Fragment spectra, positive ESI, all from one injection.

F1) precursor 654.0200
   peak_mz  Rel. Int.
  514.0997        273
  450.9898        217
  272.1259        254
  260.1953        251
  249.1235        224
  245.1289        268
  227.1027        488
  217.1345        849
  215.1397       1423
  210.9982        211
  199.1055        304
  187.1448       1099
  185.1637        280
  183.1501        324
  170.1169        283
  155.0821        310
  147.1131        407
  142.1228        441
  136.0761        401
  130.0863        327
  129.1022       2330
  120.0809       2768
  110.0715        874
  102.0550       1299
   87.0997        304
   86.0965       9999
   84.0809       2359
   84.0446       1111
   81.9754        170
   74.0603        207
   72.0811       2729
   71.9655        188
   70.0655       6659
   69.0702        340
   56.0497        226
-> By mass alone: 120.0809 C8H10N+, 110.0715 C5H8N3+, 102.0550 C4H8NO2+, 86.0965 C5H12N+, 84.0809 C5H10N+, 84.0446 C4H6NO+, 72.0811 C4H10N+, 70.0655 C4H8N+. No confident formula. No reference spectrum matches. Retention time: 232 s.

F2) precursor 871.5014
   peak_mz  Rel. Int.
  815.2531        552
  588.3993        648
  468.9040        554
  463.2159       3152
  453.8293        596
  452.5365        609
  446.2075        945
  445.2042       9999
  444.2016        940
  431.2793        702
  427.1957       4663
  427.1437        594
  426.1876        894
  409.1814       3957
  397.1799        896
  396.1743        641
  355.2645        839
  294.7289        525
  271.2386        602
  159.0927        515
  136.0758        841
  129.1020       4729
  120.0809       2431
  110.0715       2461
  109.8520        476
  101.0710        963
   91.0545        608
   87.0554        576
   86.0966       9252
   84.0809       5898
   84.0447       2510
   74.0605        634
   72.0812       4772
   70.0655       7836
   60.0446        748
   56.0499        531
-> By mass alone: 136.0758 C8H10NO+, 120.0809 C8H10N+, 110.0715 C5H8N3+, 101.0710 C4H9N2O+, 91.0545 C7H7+, 87.0554 C3H7N2O+, 86.0966 C5H12N+, 84.0809 C5H10N+, 84.0447 C4H6NO+, 74.0605 C3H8NO+, 72.0812 C4H10N+, 70.0655 C4H8N+, 60.0446 C2H6NO+, 56.0499 C3H6N+. No confident formula. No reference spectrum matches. Retention time: 270 s.

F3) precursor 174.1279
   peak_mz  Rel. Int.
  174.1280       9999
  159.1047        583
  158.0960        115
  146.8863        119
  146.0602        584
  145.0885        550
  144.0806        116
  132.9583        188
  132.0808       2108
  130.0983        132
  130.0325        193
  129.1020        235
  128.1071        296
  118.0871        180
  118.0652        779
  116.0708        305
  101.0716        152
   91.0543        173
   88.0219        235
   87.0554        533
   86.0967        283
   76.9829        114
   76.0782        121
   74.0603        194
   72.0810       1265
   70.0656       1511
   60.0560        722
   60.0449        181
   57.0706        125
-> C12H16N+; most likely C12H15N as [M+H]+. No structure assigned. Retention time: 91 s.
Chance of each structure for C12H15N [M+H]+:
17% 2,2,4-Trimethyl-1,2-dihydroquinoline, CC1=CC(C)(C)Nc2ccccc21
83% none of these
Fragment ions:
m/z 57.0706 C4H9+
m/z 70.0656 C4H8N+
m/z 72.0810 C4H10N+
m/z 86.0967 C5H12N+
m/z 91.0543 C7H7+
m/z 118.0652 C8H8N+
m/z 132.0808 C9H10N+
m/z 144.0806 C10H10N+
m/z 145.0885 C10H11N+•
m/z 158.0960 C11H12N+
m/z 159.1047 C11H13N+•
m/z 174.1280 C12H16N+ precursor

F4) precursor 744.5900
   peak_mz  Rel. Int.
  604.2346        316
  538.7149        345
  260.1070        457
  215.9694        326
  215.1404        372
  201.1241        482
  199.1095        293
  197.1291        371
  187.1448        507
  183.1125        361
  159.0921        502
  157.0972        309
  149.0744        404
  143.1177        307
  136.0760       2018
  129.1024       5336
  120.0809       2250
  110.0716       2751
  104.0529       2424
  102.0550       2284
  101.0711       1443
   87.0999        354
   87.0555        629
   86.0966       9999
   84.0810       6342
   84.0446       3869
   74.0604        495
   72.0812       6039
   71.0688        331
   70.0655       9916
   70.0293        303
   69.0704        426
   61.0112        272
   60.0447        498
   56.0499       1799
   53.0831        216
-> By mass alone: 159.0921 C10H11N2+, 136.0760 C8H10NO+, 120.0809 C8H10N+, 110.0716 C5H8N3+, 102.0550 C4H8NO2+, 101.0711 C4H9N2O+, 87.0555 C3H7N2O+, 86.0966 C5H12N+, 84.0810 C5H10N+, 84.0446 C4H6NO+, 72.0812 C4H10N+, 70.0655 C4H8N+, 56.0499 C3H6N+. Tentative formulas, best first: C41H82N3O6S+ (100% of fragment height). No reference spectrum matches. Retention time: 237 s.

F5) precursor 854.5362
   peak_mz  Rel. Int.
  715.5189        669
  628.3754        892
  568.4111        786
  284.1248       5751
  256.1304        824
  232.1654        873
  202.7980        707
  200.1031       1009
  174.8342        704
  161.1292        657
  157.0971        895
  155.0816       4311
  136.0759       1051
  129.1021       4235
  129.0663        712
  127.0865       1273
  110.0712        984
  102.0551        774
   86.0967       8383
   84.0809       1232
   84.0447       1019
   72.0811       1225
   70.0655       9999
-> By mass alone: 157.0971 C7H13N2O2+, 155.0816 C7H11N2O2+, 136.0759 C8H10NO+, 129.0663 C5H9N2O2+, 127.0865 C6H11N2O+, 110.0712 C5H8N3+, 102.0551 C4H8NO2+, 86.0967 C5H12N+, 84.0809 C5H10N+, 84.0447 C4H6NO+, 72.0811 C4H10N+, 70.0655 C4H8N+. No confident formula. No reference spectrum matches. Retention time: 173 s.

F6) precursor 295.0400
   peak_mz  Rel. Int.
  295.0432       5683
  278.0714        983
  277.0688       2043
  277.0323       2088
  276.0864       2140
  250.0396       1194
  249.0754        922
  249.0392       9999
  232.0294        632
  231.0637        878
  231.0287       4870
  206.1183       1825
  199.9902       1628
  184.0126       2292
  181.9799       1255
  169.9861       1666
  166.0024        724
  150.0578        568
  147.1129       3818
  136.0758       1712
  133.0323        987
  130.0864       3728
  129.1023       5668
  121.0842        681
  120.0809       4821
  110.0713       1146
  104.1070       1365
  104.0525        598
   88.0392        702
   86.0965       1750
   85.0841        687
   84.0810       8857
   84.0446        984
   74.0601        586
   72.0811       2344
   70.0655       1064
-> By mass alone: 136.0758 C8H10NO+, 120.0809 C8H10N+, 88.0392 C3H6NO2+, 86.0965 C5H12N+, 84.0810 C5H10N+, 84.0446 C4H6NO+, 74.0601 C3H8NO+, 72.0811 C4H10N+, 70.0655 C4H8N+. No confident formula. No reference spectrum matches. Retention time: 18 s.

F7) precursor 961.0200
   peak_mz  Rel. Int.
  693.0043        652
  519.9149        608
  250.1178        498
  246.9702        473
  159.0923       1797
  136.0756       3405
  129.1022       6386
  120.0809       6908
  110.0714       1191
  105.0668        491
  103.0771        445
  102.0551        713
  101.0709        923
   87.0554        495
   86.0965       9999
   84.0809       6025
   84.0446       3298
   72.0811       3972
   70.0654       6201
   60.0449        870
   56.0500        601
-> By mass alone: 159.0923 C10H11N2+, 120.0809 C8H10N+, 110.0714 C5H8N3+, 102.0551 C4H8NO2+, 101.0709 C4H9N2O+, 86.0965 C5H12N+, 84.0809 C5H10N+, 84.0446 C4H6NO+, 72.0811 C4H10N+, 70.0654 C4H8N+, 60.0449 C2H6NO+, 56.0500 C3H6N+. No confident formula. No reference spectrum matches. Retention time: 246 s.

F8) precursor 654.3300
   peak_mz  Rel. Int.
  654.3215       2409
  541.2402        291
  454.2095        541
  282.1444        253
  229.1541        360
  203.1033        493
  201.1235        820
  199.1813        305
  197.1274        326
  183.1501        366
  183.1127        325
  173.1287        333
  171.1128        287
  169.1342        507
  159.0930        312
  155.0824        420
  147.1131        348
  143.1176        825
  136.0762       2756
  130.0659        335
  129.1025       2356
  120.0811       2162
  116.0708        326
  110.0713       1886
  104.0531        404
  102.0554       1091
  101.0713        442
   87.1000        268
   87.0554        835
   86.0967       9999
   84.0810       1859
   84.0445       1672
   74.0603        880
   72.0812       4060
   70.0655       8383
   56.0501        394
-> By mass alone: 169.1342 C9H17N2O+, 136.0762 C8H10NO+, 120.0811 C8H10N+, 110.0713 C5H8N3+, 102.0554 C4H8NO2+, 87.0554 C3H7N2O+, 86.0967 C5H12N+, 84.0810 C5H10N+, 84.0445 C4H6NO+, 74.0603 C3H8NO+, 72.0812 C4H10N+, 70.0655 C4H8N+. No confident formula. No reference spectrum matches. Retention time: 190 s.

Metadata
Sample origin: Mus musculus
Acquired on: Q Exactive
Sample: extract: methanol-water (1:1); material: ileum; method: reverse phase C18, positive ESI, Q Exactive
Study: ABX 3D Mouse Plates 1-16
